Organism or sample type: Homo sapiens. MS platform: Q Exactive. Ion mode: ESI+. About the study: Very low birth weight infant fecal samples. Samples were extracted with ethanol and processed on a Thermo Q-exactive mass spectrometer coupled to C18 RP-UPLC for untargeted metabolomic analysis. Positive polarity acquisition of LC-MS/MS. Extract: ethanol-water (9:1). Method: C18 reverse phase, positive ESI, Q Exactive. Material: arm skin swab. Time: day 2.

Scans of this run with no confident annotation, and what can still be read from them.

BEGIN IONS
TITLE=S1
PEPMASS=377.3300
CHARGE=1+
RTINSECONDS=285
57.0705 36 C4H9+
71.0860 36 C5H11+
72.0893 2
85.1014 23 C6H13+
89.0599 100
90.0632 4
107.0705 8 C4H11O3+
133.0862 40
134.0896 3
151.0968 8 C6H15O4+
177.1125 7
195.1231 37 C8H19O5+
196.1266 3
377.3264 2 precursor
END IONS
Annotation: Likely formula C21H44O5 ([M+H]+, ion C21H45O5+).
Possible structures for C21H44O5 [M+H]+ (probability): 2-[2-[2-(2-tridecoxyethoxy)ethoxy]ethoxy]ethanol, CCCCCCCCCCCCCOCCOCCOCCOCCO 44%; none of these 56%

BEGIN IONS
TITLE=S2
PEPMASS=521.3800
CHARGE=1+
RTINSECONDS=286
57.0341 18 C3H5O+
57.0705 16 C4H9+
59.0497 100 C3H7O+
71.0860 19 C5H11+
85.1015 11 C6H13+
87.0443 20 C4H7O2+
89.0599 58
115.0757 10 C6H11O2+
117.0912 30 C6H13O2+
133.0863 30
175.1336 12 C9H19O3+
177.1128 11
191.1797 19 C14H23+
447.3475 10
END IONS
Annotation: Ion formula probably C29H54NaO6+. The call may need more than this one scan.

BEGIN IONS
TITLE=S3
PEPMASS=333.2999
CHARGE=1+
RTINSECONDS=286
57.0705 35 C4H9+
71.0860 32 C5H11+
85.1014 21 C6H13+
89.0599 100
90.0631 4
107.0705 5 C4H11O3+
133.0862 17
149.0601 6
151.0968 37 C6H15O4+
152.1001 3
END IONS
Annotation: Tentatively 2-[2-(2-tridecoxyethoxy)ethoxy]ethanol, CCCCCCCCCCCCCOCCOCCOCCO or a related isomer (C19H40O4, [M+H]+). Class: Organooxygen compounds.
Possible structures for C19H40O4 [M+H]+ (probability): 2-[2-(2-tridecoxyethoxy)ethoxy]ethanol, CCCCCCCCCCCCCOCCOCCOCCO 65%; 2-[2-[2-(11-methyldodecoxy)ethoxy]ethoxy]ethanol, CC(C)CCCCCCCCCCOCCOCCOCCO 4%; none of these 31%

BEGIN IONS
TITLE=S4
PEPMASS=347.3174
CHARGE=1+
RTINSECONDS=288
57.0704 96 C4H9+
69.0703 5 C5H9+
71.0859 100 C5H11+
72.0893 7
83.0858 5 C6H11+
85.1014 67 C6H13+
87.0442 16 C4H7O2+
89.0599 95
99.1170 5 C7H15+
103.0392 6 C4H7O3+
107.0706 9 C4H11O3+
131.0707 8 C6H11O3+
133.0862 18
151.0968 52 C6H15O4+
END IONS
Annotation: Ion formula probably C20H43O4+.
Possible structures for C20H42O4 [M+H]+ (probability): 2-[2-(2-tetradecoxyethoxy)ethoxy]ethanol, CCCCCCCCCCCCCCOCCOCCOCCO 43%; none of these 57%

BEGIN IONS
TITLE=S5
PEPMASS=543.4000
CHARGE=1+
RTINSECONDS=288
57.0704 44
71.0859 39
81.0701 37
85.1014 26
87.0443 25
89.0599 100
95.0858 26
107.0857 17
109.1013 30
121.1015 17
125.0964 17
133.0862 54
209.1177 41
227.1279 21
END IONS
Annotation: Low-mass fragments fit 109.1013 C8H13+, 107.0857 C8H11+, 95.0858 C7H11+, 89.0599 C4H9O2+, 87.0443 C4H7O2+, 85.1014 C6H13+, 81.0701 C6H9+, 71.0859 C5H11+, 57.0704 C4H9+. Possible markers: 89.0599 (polyethylene glycol unit). Tentative formulas, best first: C29H55N2O7+, score 0.10. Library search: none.

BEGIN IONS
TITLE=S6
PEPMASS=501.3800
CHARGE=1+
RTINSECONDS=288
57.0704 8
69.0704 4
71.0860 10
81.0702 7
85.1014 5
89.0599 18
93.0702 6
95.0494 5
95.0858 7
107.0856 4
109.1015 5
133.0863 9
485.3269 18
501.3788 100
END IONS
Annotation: Low-mass fragments fit 109.1015 C8H13+, 107.0856 C8H11+, 95.0858 C7H11+, 93.0702 C7H9+, 89.0599 C4H9O2+, 85.1014 C6H13+, 81.0702 C6H9+, 71.0860 C5H11+, 69.0704 C5H9+, 57.0704 C4H9+. Possible markers: 89.0599 (polyethylene glycol unit). Tentative formulas, best first: C28H53O7+, score 0.42. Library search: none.

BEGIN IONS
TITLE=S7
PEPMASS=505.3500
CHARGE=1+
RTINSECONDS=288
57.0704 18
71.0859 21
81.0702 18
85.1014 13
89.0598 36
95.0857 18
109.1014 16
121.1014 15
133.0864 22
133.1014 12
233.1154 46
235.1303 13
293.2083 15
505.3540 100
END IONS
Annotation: Low-mass fragments fit 133.1014 C10H13+, 109.1014 C8H13+, 95.0857 C7H11+, 89.0598 C4H9O2+, 85.1014 C6H13+, 81.0702 C6H9+, 71.0859 C5H11+, 57.0704 C4H9+. Possible markers: 89.0598 (polyethylene glycol unit). Tentative formulas, best first: C28H50NaO6+, score 0.15. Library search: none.

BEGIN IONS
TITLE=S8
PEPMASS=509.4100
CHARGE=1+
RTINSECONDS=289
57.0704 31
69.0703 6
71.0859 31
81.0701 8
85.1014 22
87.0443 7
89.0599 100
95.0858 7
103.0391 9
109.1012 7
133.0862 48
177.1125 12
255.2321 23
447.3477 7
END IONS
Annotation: Low-mass fragments fit 109.1012 C8H13+, 103.0391 C4H7O3+, 95.0858 C7H11+, 89.0599 C4H9O2+, 87.0443 C4H7O2+, 85.1014 C6H13+, 81.0701 C6H9+, 71.0859 C5H11+, 69.0703 C5H9+, 57.0704 C4H9+. Possible markers: 89.0599 (polyethylene glycol unit). Formula: undetermined. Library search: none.

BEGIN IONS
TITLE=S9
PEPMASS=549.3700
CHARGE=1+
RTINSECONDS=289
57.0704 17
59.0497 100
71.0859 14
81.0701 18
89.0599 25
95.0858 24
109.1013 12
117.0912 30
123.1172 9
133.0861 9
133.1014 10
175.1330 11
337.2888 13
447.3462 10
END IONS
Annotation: Low-mass fragments fit 133.1014 C10H13+, 123.1172 C9H15+, 109.1013 C8H13+, 95.0858 C7H11+, 89.0599 C4H9O2+, 81.0701 C6H9+, 71.0859 C5H11+, 59.0497 C3H7O+, 57.0704 C4H9+. Possible markers: 89.0599 (polyethylene glycol unit). Tentative formulas, best first: C34H49N2O4+, score 0.19; C32H54O5P+, score 0.16. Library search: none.

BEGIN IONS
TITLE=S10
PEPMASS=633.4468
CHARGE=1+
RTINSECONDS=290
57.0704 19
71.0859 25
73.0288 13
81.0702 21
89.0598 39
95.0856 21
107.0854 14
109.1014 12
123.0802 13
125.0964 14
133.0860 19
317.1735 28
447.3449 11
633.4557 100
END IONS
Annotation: Low-mass fragments fit 109.1014 C8H13+, 107.0854 C8H11+, 95.0856 C7H11+, 89.0598 C4H9O2+, 81.0702 C6H9+, 73.0288 C3H5O2+, 71.0859 C5H11+, 57.0704 C4H9+. Possible markers: 89.0598 (polyethylene glycol unit). Formula: undetermined. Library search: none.

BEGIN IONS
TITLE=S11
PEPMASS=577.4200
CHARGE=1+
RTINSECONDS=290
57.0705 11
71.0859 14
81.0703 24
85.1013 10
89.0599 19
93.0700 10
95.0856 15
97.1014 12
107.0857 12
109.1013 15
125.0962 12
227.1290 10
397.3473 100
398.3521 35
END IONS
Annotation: Low-mass fragments fit 109.1013 C8H13+, 107.0857 C8H11+, 97.1014 C7H13+, 95.0856 C7H11+, 93.0700 C7H9+, 89.0599 C4H9O2+, 85.1013 C6H13+, 81.0703 C6H9+, 71.0859 C5H11+, 57.0705 C4H9+. Possible markers: 89.0599 (polyethylene glycol unit). Tentative formulas, best first: C33H57N2O6+, score 0.13. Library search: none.

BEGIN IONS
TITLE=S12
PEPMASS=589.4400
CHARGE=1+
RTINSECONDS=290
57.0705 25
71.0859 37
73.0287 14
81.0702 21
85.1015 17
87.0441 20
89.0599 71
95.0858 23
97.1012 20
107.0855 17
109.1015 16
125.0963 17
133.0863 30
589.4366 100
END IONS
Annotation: Low-mass fragments fit 109.1015 C8H13+, 107.0855 C8H11+, 97.1012 C7H13+, 95.0858 C7H11+, 89.0599 C4H9O2+, 87.0441 C4H7O2+, 85.1015 C6H13+, 81.0702 C6H9+, 73.0287 C3H5O2+, 71.0859 C5H11+, 57.0705 C4H9+. Possible markers: 89.0599 (polyethylene glycol unit). Formula: undetermined. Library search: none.

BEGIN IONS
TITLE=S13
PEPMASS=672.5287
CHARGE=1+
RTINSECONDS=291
57.0704 34 C4H9+
69.0703 4
71.0859 38 C5H11+
73.0652 8 C4H9O+
83.0858 4
85.1014 26 C6H13+
87.0442 9 C4H7O2+
89.0599 100 C4H9O2+
97.1014 4
99.1170 4
117.0912 8 C6H13O2+
133.0862 55 C6H13O3+
177.1125 17 C8H17O4+
447.3484 4
END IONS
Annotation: Tentatively CCCCCCCCCCCCCCOCCOCCOCCOCCOCCOCCOCCOCCOCCOCCO or a related isomer (C34H70O11, [M+NH4]+). Class: Organooxygen compounds.
Possible structures for C34H70O11 [M+NH4]+ (probability): CCCCCCCCCCCCCCOCCOCCOCCOCCOCCOCCOCCOCCOCCOCCO 59%; none of these 41%

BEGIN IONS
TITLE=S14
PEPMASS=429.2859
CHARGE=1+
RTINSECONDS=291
71.0495 51 C4H7O+
81.0701 5 C6H9+
95.0857 6 C7H11+
107.0857 6 C8H11+
125.0963 25
151.0757 25 C9H11O2+
179.0705 37 C10H11O3+
197.0811 29 C10H13O4+
207.0655 10 C11H11O4+
225.0762 100 C11H13O5+
226.0795 12
243.0864 8 C11H15O6+
253.1435 6 C14H21O4+
311.2941 6 C20H39O2+
END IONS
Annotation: Likely formula C23H40O7 ([M+H]+, ion C23H41O7+).

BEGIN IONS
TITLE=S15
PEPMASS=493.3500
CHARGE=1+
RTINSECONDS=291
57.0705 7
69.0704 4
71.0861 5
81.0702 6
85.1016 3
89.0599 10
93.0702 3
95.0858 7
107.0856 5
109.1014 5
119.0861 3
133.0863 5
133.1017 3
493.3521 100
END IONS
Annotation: Low-mass fragments fit 133.1017 C10H13+, 119.0861 C9H11+, 109.1014 C8H13+, 107.0856 C8H11+, 95.0858 C7H11+, 93.0702 C7H9+, 89.0599 C4H9O2+, 85.1016 C6H13+, 81.0702 C6H9+, 71.0861 C5H11+, 69.0704 C5H9+, 57.0705 C4H9+. Possible markers: 89.0599 (polyethylene glycol unit). Tentative formulas, best first: C29H49O6+, score 0.26. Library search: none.

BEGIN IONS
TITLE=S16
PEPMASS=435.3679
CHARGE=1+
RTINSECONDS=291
57.0704 49 C4H9+
71.0859 54 C5H11+
81.0701 10 C6H9+
83.0858 7 C6H11+
85.1014 31 C6H13+
87.0443 21 C4H7O2+
89.0599 100
93.0700 9 C7H9+
95.0857 10 C7H11+
109.1014 9 C8H13+
133.0862 48
177.1124 10
195.1232 9 C8H19O5+
239.1496 14 C10H23O6+
END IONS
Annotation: Tentatively CCCCCCCCCCCCCCOCCOCCOCCOCCOCCO or a related isomer (C24H50O6, [M+H]+). Class: Organooxygen compounds.
Possible structures for C24H50O6 [M+H]+ (probability): CCCCCCCCCCCCCCOCCOCCOCCOCCOCCO 52%; none of these 48%

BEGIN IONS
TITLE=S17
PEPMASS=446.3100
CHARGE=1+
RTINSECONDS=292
57.0705 25 C4H9+
69.0703 17 C5H9+
71.0495 41 C4H7O+
71.0859 26 C5H11+
81.0702 22 C6H9+
85.1015 16 C6H13+
95.0857 36 C7H11+
97.1014 17 C7H13+
107.0857 17 C8H11+
109.1014 27 C8H13+
125.0963 28
179.0703 29 C10H11O3+
197.0817 27 C10H13O4+
225.0762 100 C11H13O5+
END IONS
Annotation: Likely formula C23H40O7 ([M+NH4]+, ion C23H44NO7+).

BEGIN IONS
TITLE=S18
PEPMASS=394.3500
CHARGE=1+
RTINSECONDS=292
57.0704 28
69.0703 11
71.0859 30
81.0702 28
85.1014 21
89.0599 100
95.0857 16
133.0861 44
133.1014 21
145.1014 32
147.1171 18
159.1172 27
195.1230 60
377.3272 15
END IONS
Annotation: Low-mass fragments fit 159.1172 C12H15+, 147.1171 C11H15+, 145.1014 C11H13+, 133.1014 C10H13+, 95.0857 C7H11+, 89.0599 C4H9O2+, 85.1014 C6H13+, 81.0702 C6H9+, 71.0859 C5H11+, 69.0703 C5H9+, 57.0704 C4H9+. Possible markers: 89.0599 (polyethylene glycol unit). Formula: undetermined. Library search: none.

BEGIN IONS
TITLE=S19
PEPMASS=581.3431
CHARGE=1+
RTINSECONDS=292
57.0704 33 C4H9+
71.0859 28 C5H11+
81.0701 24 C6H9+
83.0858 26 C6H11+
95.0857 28 C7H11+
97.1014 61 C7H13+
109.1014 19 C8H13+
125.0964 74
153.0914 35 C9H13O2+
155.0107 29 C3H8O5P+
189.1125 53 C9H17O4+
227.1284 63 C12H19O4+
483.3687 100 C28H51O6+ (loss of H3PO4)
484.3723 32
END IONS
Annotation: Probably PA 25:1;O2, C28H53O10P, as [M+H]+.

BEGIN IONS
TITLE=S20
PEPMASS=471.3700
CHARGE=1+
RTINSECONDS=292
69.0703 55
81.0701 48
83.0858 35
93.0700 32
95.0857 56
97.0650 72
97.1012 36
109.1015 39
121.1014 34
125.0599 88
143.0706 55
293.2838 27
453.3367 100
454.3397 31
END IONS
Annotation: Tentative formulas, best first: C28H47N4O2+, score 0.58. Top candidate: [M+H]+ of C28H46N4O2. Under C28H47N4O2+: peaks explained: 293.2838 C20H37O+, 125.0599 C7H9O2+, 109.1015 C8H13+, 97.1012 C7H13+, 97.0650 C6H9O+, 95.0857 C7H11+, 93.0700 C7H9+, 83.0858 C6H11+, 81.0701 C6H9+, 69.0703 C5H9+. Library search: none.

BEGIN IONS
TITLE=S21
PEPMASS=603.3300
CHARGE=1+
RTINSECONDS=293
57.0705 22 C4H9+
71.0861 21 C5H11+
81.0703 30 C6H9+
89.0597 21 C4H9O2+
95.0857 25 C7H11+
97.1014 31 C7H13+
107.0856 24 C8H11+
120.9664 27
125.0961 39
177.1273 31 C12H17O+
227.1278 22 C12H19O4+
505.3503 100 C28H50NaO6+ (loss of H3PO4)
506.3552 29
603.3312 23 precursor
END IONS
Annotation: Tentatively the lipid PA 25:1;O2 (C28H53O10P, [M+Na]+). This ion alone may not settle the call.

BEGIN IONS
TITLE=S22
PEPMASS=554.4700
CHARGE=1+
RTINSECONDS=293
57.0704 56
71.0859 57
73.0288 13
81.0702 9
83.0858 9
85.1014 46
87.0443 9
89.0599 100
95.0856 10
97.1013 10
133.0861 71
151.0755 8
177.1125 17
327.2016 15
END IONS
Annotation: Low-mass fragments fit 97.1013 C7H13+, 95.0856 C7H11+, 89.0599 C4H9O2+, 87.0443 C4H7O2+, 85.1014 C6H13+, 83.0858 C6H11+, 81.0702 C6H9+, 73.0288 C3H5O2+, 71.0859 C5H11+, 57.0704 C4H9+. Possible markers: 89.0599 (polyethylene glycol unit). Formula: undetermined. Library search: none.

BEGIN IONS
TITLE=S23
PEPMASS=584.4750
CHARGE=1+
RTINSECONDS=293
57.0704 32 C4H9+
71.0859 37 C5H11+
73.0651 5 C4H9O+
83.0858 3
85.1014 24 C6H13+
87.0443 5 C4H7O2+
89.0599 100 C4H9O2+
90.0632 4
99.1169 3
117.0912 6 C6H13O2+
133.0862 56 C6H13O3+
134.0894 3
177.1125 17 C8H17O4+
371.2286 6 C16H35O9+
END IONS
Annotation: Tentatively CCCCCCCCCCCCCCOCCOCCOCCOCCOCCOCCOCCOCCO or a related isomer (C30H62O9, [M+NH4]+). Class: Organooxygen compounds.
Possible structures for C30H62O9 [M+NH4]+ (probability): CCCCCCCCCCCCCCOCCOCCOCCOCCOCCOCCOCCOCCO 51%; none of these 49%

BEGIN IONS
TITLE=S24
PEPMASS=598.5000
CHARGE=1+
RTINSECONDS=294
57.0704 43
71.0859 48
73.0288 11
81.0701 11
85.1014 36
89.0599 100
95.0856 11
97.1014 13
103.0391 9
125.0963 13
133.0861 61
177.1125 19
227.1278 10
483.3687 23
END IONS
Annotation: Low-mass fragments fit 103.0391 C4H7O3+, 97.1014 C7H13+, 95.0856 C7H11+, 89.0599 C4H9O2+, 85.1014 C6H13+, 81.0701 C6H9+, 73.0288 C3H5O2+, 71.0859 C5H11+, 57.0704 C4H9+. Possible markers: 89.0599 (polyethylene glycol unit). Formula: undetermined. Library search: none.

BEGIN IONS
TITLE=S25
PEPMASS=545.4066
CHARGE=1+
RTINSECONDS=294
57.0705 29 C4H9+
71.0860 23 C5H11+
81.0701 17 C6H9+
85.1014 15 C6H13+
89.0599 54
93.0700 13 C7H9+
95.0856 14 C7H11+
109.1014 14 C8H13+
121.0650 26 C8H9O+
133.0862 33
165.0914 19 C10H13O2+
209.1175 16 C12H17O3+
359.2060 13 C16H32NaO7+
545.4068 100 precursor
END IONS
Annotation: Ion formula probably C28H58NaO8+. This ion alone may not settle the call.

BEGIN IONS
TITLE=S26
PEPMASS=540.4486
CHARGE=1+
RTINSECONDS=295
57.0704 27 C4H9+
59.0497 5 C3H7O+
71.0859 32 C5H11+
73.0651 5 C4H9O+
85.1014 23 C6H13+
87.0443 5 C4H7O2+
89.0599 100
99.1171 4
117.0913 5 C6H13O2+
133.0862 61
177.1125 16
327.2016 13 C14H31O8+
447.3472 4
523.4214 6 C28H59O8+ (loss of NH3)
END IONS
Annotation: Tentatively CCCCCCCCCCCCCCOCCOCCOCCOCCOCCOCCOCCO or a related isomer (C28H58O8, [M+NH4]+). Class: Organooxygen compounds.
Possible structures for C28H58O8 [M+NH4]+ (probability): CCCCCCCCCCCCCCOCCOCCOCCOCCOCCOCCOCCO 53%; none of these 47%

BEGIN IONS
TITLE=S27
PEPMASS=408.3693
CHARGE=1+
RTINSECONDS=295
57.0704 31 C4H9+
71.0859 36 C5H11+
85.1014 25 C6H13+
89.0598 100
90.0631 4
97.1013 3
107.0704 7 C4H11O3+
133.0861 44
151.0967 7 C6H15O4+
177.1124 10
195.1230 48 C8H19O5+
196.1265 3
391.3424 27 C22H47O5+ (loss of NH3)
392.3457 7
END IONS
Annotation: Tentatively 2-[2-[2-(2-tetradecoxyethoxy)ethoxy]ethoxy]ethanol, CCCCCCCCCCCCCCOCCOCCOCCOCCO or a related isomer (C22H46O5, [M+NH4]+). Class: Organooxygen compounds.
Possible structures for C22H46O5 [M+NH4]+ (probability): 2-[2-[2-(2-tetradecoxyethoxy)ethoxy]ethoxy]ethanol, CCCCCCCCCCCCCCOCCOCCOCCOCCO 69%; none of these 31%

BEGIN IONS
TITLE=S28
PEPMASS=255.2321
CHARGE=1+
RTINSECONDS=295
57.0704 47 C4H9+
69.0703 43 C5H9+
71.0859 41 C5H11+
81.0701 35 C6H9+
83.0858 52 C6H11+
87.0443 60 C4H7O2+
95.0857 39 C7H11+
97.1013 42 C7H13+
107.0859 24 C8H11+
121.1013 32
135.1170 37 C10H15+
149.1328 32
172.0971 100
219.2113 43 C16H27+ (loss of 2 H2O)
END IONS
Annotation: Composition C16H31O2+; not identified further.

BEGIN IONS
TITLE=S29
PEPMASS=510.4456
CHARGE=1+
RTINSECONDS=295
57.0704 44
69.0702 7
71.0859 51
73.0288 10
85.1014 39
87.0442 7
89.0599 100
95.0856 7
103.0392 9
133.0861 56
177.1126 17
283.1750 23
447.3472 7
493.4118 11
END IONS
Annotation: Low-mass fragments fit 103.0392 C4H7O3+, 95.0856 C7H11+, 89.0599 C4H9O2+, 87.0442 C4H7O2+, 85.1014 C6H13+, 73.0288 C3H5O2+, 71.0859 C5H11+, 69.0702 C5H9+, 57.0704 C4H9+. Possible markers: 89.0599 (polyethylene glycol unit). Formula: undetermined. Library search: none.
